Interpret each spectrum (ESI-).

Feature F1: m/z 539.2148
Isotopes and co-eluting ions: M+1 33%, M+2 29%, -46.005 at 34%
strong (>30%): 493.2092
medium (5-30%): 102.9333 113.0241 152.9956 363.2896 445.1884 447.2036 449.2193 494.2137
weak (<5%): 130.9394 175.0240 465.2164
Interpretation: Mass differences fit CH2O2 to 493.2092. Ranked ion formulas (unconfirmed): C26H36ClN2O8- (64% of fragment height). Eluted at 5.4 min. CE 30.

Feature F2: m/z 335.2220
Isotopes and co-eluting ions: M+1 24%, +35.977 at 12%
strong (>30%): 59.0137 [C2H3O2-] 113.0969 [C7H13O-] 155.0714 [C8H11O3- loss of C12H20O] 193.1225 [C12H17O2- loss of C8H14O2] 209.1176 [C12H17O3- loss of C8H14O]
medium (5-30%): 57.0345 [C3H5O-] 165.1283 [C11H17O- loss of C9H14O3] 167.1072 [C10H15O2- loss of C10H16O2] 173.1338 [C13H17- loss of C7H14O4] 235.1338 [C14H19O3- loss of C6H12O] 255.2114 [C19H27- loss of CH4O4] 273.2219 [C19H29O- loss of CH2O3] 317.2115 [C20H29O3- loss of H2O] 335.2230 [C20H31O4- (precursor)]
Interpretation: Tentatively the lipid FA 20:4;O2 (C20H32O4, [M-H]-). Eluted at 5.4 min. CE 30.

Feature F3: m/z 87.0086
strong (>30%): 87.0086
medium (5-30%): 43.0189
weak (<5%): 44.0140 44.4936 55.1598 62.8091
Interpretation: The ion is C3H3O3-. A better scan would help confirm this. The spectrum may be mixed. Eluted at 5.5 min. CE 30.

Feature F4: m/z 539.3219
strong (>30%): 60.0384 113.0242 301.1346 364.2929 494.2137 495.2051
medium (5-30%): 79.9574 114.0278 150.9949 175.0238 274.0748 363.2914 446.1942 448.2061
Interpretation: Best ion formula, uncertain: C29H47O9-. A better scan would help confirm this. Some main peaks are unassigned, so the spectrum may be mixed. The spectrum may be mixed. Eluted at 5.5 min. CE 30.

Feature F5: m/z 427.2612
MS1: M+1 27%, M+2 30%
strong (>30%): 391.2844 [C24H39O4- loss of HCl]
Interpretation: [M+Cl]- of C24H40O4; a weak lead is ChenoDeoxyCholic acid, CC(CCC(=O)O)C1CCC2C3C(O)CC4CC(O)CCC4(C)C3CCC12C or something close to it. Class: Steroids and steroid derivatives. Eluted at 5.5 min. CE 30.
Ranked candidates for C24H40O4 [M+Cl]-: ChenoDeoxyCholic acid, CC(CCC(=O)O)C1CCC2C3C(O)CC4CC(O)CCC4(C)C3CCC12C 21%; Deoxycholic acid, CC(CCC(=O)O)C1CCC2C3CCC4CC(O)CCC4(C)C3CC(O)C12C 15%; Hyodeoxycholic acid, CC(CCC(=O)O)C1CCC2C3CC(O)C4CC(O)CCC4(C)C3CCC12C 7%; CC(CC(O)C(=O)O)C1CCC2C3CCC4CC(O)CCC4(C)C3CCC12C 5%; CC(CCC(=O)O)C1CCC2C3CCC4CC(O)CCC4(C)C3C(O)CC12C 4%; something else 48%

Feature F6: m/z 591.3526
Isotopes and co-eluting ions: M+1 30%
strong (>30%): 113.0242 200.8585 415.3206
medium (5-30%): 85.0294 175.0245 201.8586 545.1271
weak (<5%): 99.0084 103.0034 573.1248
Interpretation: Best ion formula, uncertain: C33H51O9-. Some main peaks are unassigned, so the spectrum may be mixed. Eluted at 5.5 min. CE 30.

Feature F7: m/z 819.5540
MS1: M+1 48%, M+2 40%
strong (>30%): 116.9283 279.2329 [C18H31O2-] 281.2479 [C18H33O2-] 391.2836 [C24H39O4-]
medium (5-30%): 152.9956 [C4H6ClO4-] 202.1756 280.2352 283.2408 327.2335 328.2340 329.2471 [C22H33O2-] 405.2762 [C22H42ClO4-] 427.2565 708.9875
Interpretation: Best ion formula, uncertain: C48H80ClO8-. This ion alone may not settle the call. Eluted at 5.5 min. CE 30.

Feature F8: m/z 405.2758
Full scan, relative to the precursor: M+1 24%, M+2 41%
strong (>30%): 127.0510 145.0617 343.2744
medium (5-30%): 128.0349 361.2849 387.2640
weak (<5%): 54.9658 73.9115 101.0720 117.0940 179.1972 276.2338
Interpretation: Ranked ion formulas (unconfirmed): C23H37N2O4- (79% of fragment height). The first would be C23H38N2O4 as [M-H]-. If C23H37N2O4-: fragment formulas: 387.2640 C23H35N2O3-, 361.2849 C22H37N2O2-, 343.2744 C22H35N2O-, 145.0617 C5H9N2O3-, 128.0349 C5H6NO3-, 127.0510 C5H7N2O2-, 101.0720 C4H9N2O-. Eluted at 5.5 min. CE 30.

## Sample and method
Sample origin: Mus musculus
Acquired on: Thermo Orbitrap Exploris 120
Sample: dose: 24 mg/kg; material: ileal contents; extract: 80% methanol-water; strain: C57BL/6J; treatment: sodium fluoride (gavage); time: 8 weeks
Project: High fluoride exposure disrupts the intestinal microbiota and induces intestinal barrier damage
